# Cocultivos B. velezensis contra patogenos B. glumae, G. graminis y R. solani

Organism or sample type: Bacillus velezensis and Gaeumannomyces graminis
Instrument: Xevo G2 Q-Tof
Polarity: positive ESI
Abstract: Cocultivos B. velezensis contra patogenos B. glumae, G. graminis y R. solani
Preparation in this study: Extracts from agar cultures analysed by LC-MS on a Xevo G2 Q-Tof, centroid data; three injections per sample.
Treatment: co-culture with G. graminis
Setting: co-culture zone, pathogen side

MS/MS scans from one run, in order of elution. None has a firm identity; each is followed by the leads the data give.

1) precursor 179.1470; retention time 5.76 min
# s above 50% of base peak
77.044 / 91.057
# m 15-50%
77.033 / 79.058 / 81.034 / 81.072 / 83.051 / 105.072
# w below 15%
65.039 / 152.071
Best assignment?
Unassigned.

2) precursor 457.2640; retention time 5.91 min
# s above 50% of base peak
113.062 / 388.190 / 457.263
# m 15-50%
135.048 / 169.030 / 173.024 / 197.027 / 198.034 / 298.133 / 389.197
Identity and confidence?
Unassigned.

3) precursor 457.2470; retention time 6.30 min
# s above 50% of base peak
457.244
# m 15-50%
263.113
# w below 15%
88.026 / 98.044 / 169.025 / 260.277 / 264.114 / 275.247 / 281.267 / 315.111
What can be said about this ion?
By mass alone: 169.025 C6H5N2O4+.

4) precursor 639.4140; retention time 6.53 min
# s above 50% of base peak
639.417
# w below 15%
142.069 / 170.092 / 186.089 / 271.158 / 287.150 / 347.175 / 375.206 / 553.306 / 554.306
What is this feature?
Ion C35H59O10+, likely [M+H]+ of C35H58O10; structure open. Estimated probability 0.78.
Chance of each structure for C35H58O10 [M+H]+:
CCCCCCC1C(=O)OC(C)C(O)C=CC=CC=CC=CC=C(C)C(O)CC(O)CC(O)CC(O)CC(O)CC(O)CC1O (0.23)
none of these (0.77)
Fragment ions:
287.150: C14H23O6+
553.306: C29H45O10+ (C6H14 lost)
639.417: C35H59O10+ precursor

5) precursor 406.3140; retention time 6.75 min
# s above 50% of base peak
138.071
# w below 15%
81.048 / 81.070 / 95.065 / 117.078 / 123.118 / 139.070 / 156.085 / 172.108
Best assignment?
By mass alone: 123.118 C9H15+, 81.070 C6H9+.

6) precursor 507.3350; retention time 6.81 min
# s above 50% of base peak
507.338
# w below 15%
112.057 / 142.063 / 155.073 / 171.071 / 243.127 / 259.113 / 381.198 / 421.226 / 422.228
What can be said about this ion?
Ion C29H47O7+, likely [M+H]+ of C29H46O7; structure open. Estimated probability 0.89.
Chance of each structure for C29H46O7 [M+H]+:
CCCCCCCC(=O)OC1CCC2(C)OC2C(O)C2=C(C)C(=O)OC2(OC)CC(C)=CCCC1C (0.25)
none of these (0.75)
Fragment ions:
259.113: C19H15O+
421.226: C23H33O7+ (C6H14 lost)
507.338: C29H47O7+ precursor

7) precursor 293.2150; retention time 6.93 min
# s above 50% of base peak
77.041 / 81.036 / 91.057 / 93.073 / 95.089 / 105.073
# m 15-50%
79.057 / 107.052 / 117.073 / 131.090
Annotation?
Best ion formula, uncertain: C18H29O3+. Much of the strong signal is not assigned to this ion.

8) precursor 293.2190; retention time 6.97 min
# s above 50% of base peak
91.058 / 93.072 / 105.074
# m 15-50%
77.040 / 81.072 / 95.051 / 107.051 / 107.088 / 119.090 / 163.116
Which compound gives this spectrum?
By mass alone: 77.040 C6H5+.
